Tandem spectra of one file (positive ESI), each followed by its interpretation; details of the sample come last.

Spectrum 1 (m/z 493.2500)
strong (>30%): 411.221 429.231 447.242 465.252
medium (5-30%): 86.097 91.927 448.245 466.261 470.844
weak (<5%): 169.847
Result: By mass alone: 86.097 C5H12N+. Candidate ion formulas, none certain: C32H33N2O3+ (score 0.33, explains 70%). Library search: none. Elutes at 4.4 min.

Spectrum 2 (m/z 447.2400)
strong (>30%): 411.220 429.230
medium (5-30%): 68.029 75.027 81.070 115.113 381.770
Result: Precursor loses H2O to 429.230, 2 H2O to 411.220. By mass alone: 81.070 C6H9+. No formula scored well. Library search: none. Elutes at 4.5 min.

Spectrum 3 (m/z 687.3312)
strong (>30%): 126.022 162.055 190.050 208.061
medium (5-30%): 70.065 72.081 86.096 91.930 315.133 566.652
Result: By mass alone: 86.096 C5H12N+, 72.081 C4H10N+, 70.065 C4H8N+. No formula scored well. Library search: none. Elutes at 4.4 min.

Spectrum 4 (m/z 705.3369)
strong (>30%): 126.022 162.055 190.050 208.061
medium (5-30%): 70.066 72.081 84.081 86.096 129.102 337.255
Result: By mass alone: 129.102 C6H13N2O+, 86.096 C5H12N+, 84.081 C5H10N+, 72.081 C4H10N+, 70.066 C4H8N+. No formula scored well. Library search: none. Elutes at 4.3 min.

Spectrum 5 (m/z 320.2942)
strong (>30%): 91.054 [C7H7+] 320.295 [C21H38NO+ (precursor)]
medium (5-30%): 58.066 [C3H8N+] 228.233 [C14H30NO+]
weak (<5%): 76.077 81.070 [C6H9+] 113.853 171.006 196.882 268.739
Result: Ion C21H38NO+, likely [M]+ of C21H38NO; structure open. Elutes at 4.3 min.
Candidates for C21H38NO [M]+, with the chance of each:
30% benzyl-(12-hydroxydodecyl)-dimethylazanium, C[N+](C)(CCCCCCCCCCCCO)Cc1ccccc1
12% benzyl-(2-hydroxydodecyl)-dimethylazanium, CCCCCCCCCCC(O)C[N+](C)(C)Cc1ccccc1
10% benzyl-(11-hydroxydodecyl)-dimethylazanium, CC(O)CCCCCCCCCC[N+](C)(C)Cc1ccccc1
48% something else

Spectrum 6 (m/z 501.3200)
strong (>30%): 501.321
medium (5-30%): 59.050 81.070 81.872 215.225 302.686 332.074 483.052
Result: Tentative composition C30H45O6+. Elutes at 4.6 min.

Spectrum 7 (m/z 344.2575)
strong (>30%): 135.117 [C10H15+] 147.117 [C11H15+] 149.133 [C11H17+] 161.133 [C12H17+] 344.260 [C22H34NO2+ (precursor)]
medium (5-30%): 81.070 [C6H9+] 95.086 [C7H11+] 107.086 [C8H11+] 109.101 [C8H13+] 121.101 [C9H13+]
Result: Tentative composition C22H34NO2+. Possibly formed in the source. Elutes at 4.5 min.

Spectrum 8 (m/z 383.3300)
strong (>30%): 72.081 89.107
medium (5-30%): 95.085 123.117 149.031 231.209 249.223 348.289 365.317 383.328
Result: By mass alone: 123.117 C9H15+, 95.085 C7H11+, 89.107 C4H13N2+, 72.081 C4H10N+. No formula scored well. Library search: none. Elutes at 4.3 min.

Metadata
Organism: Mus musculus
MS platform: Q Exactive
Preparation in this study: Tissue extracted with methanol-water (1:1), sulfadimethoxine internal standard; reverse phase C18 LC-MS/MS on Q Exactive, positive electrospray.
Material: esophagus
Method: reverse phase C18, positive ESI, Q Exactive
Extract: methanol-water (1:1)
Study: ABX 3D Mouse Plates 1-16
